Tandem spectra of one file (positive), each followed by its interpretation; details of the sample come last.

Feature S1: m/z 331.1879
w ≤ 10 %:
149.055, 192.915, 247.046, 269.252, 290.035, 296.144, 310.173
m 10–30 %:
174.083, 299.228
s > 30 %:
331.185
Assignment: Ion formula probably C18H28NaO4+. This ion alone may not settle the call. Observed at 388 s.

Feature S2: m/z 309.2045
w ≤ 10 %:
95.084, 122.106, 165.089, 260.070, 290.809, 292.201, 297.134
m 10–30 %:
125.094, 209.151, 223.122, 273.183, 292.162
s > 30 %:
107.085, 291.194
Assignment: Ion formula probably C18H29O4+. Observed at 390 s.
Peak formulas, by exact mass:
291.194 C18H27O3+ (H2O lost)
273.183 C18H25O2+ (2 H2O lost)
165.089 C10H13O2+
125.094 C8H13O+
107.085 C8H11+
95.084 C7H11+

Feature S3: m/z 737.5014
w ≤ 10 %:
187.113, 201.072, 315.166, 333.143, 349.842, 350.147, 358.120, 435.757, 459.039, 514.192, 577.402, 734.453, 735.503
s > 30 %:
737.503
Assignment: Composition C36H74NaO13+; not identified further. This ion alone may not settle the call. Observed at 410 s.

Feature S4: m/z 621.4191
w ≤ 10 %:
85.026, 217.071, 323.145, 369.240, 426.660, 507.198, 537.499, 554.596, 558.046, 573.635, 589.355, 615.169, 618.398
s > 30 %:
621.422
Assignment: Ion formula probably C30H62NaO11+. This ion alone may not settle the call. Observed at 353 s.

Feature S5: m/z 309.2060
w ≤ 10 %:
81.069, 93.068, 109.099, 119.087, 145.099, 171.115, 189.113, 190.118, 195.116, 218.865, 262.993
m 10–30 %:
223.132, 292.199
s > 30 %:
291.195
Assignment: Ion formula probably C18H29O4+. Observed at 389 s.
Peak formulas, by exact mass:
291.195 C18H27O3+ (H2O lost)
223.132 C13H19O3+ (C5H10O lost)
195.116 C15H15+
81.069 C6H9+

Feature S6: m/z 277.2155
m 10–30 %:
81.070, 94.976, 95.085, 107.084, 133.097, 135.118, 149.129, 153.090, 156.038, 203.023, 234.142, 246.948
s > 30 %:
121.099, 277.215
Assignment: Ion formula probably C18H29O2+. Some main peaks are unassigned, so the spectrum may be mixed. Observed at 413 s.

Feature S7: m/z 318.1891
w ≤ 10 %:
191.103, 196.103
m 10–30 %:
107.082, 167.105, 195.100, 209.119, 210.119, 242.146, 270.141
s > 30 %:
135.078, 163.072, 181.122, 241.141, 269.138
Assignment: Composition C15H28NO6+; not identified further. A better scan would help confirm this. Some main peaks are unassigned, so the spectrum may be mixed. Observed at 349 s.

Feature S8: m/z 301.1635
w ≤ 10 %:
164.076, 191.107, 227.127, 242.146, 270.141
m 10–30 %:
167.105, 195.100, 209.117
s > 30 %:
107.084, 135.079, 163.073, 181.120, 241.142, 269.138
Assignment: Ion C15H25O6+, likely [M+H]+ of C15H24O6; structure open. Observed at 341 s.
Peak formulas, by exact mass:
269.138 C14H21O5+ (CH4O lost)
241.142 C13H21O4+ (C2H4O2 lost)
227.127 C12H19O4+ (C3H6O2 lost)
209.117 C12H17O3+ (C3H8O3 lost)
195.100 C11H15O3+
191.107 C12H15O2+
181.120 C11H17O2+
167.105 C10H15O2+
135.079 C9H11O+
107.084 C8H11+

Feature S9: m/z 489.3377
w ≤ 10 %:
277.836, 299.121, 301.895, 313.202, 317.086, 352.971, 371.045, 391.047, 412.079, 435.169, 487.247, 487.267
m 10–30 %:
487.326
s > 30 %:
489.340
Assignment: Ion formula probably C24H50NaO8+. This ion alone may not settle the call. Observed at 396 s.

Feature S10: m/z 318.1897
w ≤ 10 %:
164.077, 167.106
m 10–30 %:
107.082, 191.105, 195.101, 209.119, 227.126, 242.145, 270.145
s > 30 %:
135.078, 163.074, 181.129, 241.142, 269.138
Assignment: Ion C15H28NO6+, likely [M+NH4]+ of C15H24O6; structure open. A better scan would help confirm this. Observed at 343 s.
Peak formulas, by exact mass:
269.138 C14H21O5+ (CH7NO lost)
241.142 C13H21O4+ (C2H7NO2 lost)
227.126 C12H19O4+ (C3H9NO2 lost)
191.105 C12H15O2+
167.106 C10H15O2+
163.074 C10H11O2+

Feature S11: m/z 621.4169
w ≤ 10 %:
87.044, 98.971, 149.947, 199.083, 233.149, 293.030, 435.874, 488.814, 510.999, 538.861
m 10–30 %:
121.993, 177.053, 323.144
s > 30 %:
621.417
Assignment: Ion formula probably C30H62NaO11+. This ion alone may not settle the call. Observed at 354 s.

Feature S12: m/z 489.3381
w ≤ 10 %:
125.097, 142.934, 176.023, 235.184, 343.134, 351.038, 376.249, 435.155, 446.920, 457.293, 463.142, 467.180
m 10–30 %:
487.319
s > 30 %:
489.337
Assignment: Ion formula probably C24H50NaO8+. This ion alone may not settle the call. Observed at 392 s.

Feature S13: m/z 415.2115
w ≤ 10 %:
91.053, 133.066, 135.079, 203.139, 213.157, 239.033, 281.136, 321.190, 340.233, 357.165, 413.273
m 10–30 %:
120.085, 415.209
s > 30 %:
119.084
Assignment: Ion formula probably C24H31O6+. A better scan would help confirm this. Some main peaks are unassigned, so the spectrum may be mixed. Observed at 370 s.

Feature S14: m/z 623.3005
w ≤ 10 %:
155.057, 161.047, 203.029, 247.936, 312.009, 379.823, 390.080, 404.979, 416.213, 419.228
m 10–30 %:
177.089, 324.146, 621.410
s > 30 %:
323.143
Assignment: Ion formula probably C30H48NaO12+. This ion alone may not settle the call. Observed at 356 s.
Peak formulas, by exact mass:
419.228 C20H35O9+
177.089 C9H14NaO2+

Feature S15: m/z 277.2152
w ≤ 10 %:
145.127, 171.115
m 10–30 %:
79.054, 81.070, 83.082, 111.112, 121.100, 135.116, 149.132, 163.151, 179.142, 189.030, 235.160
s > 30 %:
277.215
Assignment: Ion formula probably C18H29O2+. Observed at 410 s.

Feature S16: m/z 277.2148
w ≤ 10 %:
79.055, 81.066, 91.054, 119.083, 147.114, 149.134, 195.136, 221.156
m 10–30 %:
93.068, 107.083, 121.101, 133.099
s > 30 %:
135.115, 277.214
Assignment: Ion formula probably C18H29O2+. Observed at 411 s.
Peak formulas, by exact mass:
277.214 C18H29O2+ (precursor)
195.136 C12H19O2+ (C6H10 lost)
135.115 C10H15+
121.101 C9H13+
93.068 C7H9+
91.054 C7H7+
79.055 C6H7+

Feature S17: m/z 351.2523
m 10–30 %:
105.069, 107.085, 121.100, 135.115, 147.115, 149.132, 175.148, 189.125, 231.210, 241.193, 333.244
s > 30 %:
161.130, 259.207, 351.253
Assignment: Tentatively the lipid MG 18:4 (C21H34O4, [M+H]+). Observed at 372 s.
Peak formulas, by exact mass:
351.253 C21H35O4+ (precursor)
333.244 C21H33O3+ (H2O lost)
259.207 C18H27O+ (C3H8O3 lost)
241.193 C18H25+
231.210 C17H27+
175.148 C13H19+
149.132 C11H17+
147.115 C11H15+
135.115 C10H15+
121.100 C9H13+
107.085 C8H11+
105.069 C8H9+

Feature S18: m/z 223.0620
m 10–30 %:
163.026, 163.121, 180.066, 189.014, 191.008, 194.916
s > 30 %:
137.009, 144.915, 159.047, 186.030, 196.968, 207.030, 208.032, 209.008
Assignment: Reads as siloxane background ion. A better scan would help confirm this. Observed at 398 s.

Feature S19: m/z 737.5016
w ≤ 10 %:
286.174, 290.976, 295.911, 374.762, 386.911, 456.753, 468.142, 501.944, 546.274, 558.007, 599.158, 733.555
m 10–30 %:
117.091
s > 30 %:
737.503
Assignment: Composition C36H74NaO13+; not identified further. This ion alone may not settle the call. Observed at 408 s.

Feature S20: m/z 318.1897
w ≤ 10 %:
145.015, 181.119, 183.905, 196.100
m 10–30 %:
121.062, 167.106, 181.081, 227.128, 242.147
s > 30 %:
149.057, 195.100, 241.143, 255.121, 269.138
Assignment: Ion C15H28NO6+, likely [M+NH4]+ of C15H24O6; structure open. A better scan would help confirm this. Observed at 356 s.
Peak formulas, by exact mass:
269.138 C14H21O5+ (CH7NO lost)
255.121 C13H19O5+ (C2H9NO lost)
241.143 C13H21O4+ (C2H7NO2 lost)
227.128 C12H19O4+ (C3H9NO2 lost)
167.106 C10H15O2+

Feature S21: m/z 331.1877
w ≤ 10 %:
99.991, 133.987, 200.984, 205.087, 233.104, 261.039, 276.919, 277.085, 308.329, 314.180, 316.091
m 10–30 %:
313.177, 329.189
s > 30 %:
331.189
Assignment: Ion formula probably C18H28NaO4+. Observed at 417 s.

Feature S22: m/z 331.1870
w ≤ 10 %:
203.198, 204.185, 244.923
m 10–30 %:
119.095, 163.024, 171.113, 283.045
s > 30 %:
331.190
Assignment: Ion formula probably C18H28NaO4+. This ion alone may not settle the call. Observed at 390 s.

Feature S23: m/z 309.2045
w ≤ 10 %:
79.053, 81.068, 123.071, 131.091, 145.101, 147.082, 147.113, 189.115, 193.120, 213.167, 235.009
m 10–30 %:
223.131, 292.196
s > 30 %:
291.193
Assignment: Ion C18H29O4+, likely [M+H]+ of C18H28O4; structure open. A better scan would help confirm this. Observed at 389 s.
Peak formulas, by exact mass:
291.193 C18H27O3+ (H2O lost)
223.131 C13H19O3+ (C5H10O lost)
145.101 C11H13+

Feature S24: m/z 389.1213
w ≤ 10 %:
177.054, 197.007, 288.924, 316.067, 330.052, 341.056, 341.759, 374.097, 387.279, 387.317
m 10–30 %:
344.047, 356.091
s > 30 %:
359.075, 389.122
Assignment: Composition C20H21O8+; not identified further. A better scan would help confirm this. Observed at 366 s.

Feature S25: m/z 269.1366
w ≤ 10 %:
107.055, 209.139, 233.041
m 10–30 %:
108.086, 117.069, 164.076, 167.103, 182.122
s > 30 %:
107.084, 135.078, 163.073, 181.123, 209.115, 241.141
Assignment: Composition C14H21O5+; not identified further. A better scan would help confirm this. Some main peaks are unassigned, so the spectrum may be mixed. Observed at 343 s.

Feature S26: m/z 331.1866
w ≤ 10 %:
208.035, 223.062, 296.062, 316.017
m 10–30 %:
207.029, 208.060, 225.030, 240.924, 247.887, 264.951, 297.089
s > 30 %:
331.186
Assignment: Ion formula probably C18H28NaO4+. This ion alone may not settle the call. Observed at 398 s.

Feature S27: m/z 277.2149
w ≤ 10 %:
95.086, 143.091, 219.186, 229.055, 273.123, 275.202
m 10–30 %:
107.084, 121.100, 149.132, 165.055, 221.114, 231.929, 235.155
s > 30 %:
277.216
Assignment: Composition C18H29O2+; not identified further. A better scan would help confirm this. Observed at 407 s.

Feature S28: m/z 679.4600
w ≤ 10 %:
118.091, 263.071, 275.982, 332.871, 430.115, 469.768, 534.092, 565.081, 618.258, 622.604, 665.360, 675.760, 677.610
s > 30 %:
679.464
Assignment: Ion formula probably C33H68NaO12+. This ion alone may not settle the call. Observed at 380 s.

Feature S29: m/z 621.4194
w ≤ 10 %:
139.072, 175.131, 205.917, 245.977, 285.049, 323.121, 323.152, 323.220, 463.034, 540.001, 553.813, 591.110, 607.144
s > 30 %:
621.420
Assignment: Composition C30H62NaO11+; not identified further. This ion alone may not settle the call. Observed at 352 s.

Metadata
Organism or sample type: Citrus sinensis
MS platform: maXis 4G
Study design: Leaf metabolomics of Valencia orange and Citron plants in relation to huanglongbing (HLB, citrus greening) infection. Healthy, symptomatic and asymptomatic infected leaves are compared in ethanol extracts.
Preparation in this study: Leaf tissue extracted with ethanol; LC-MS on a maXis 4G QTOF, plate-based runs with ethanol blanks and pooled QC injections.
Strain: Valencia orange
Extract: ethanol
Material: leaf
Data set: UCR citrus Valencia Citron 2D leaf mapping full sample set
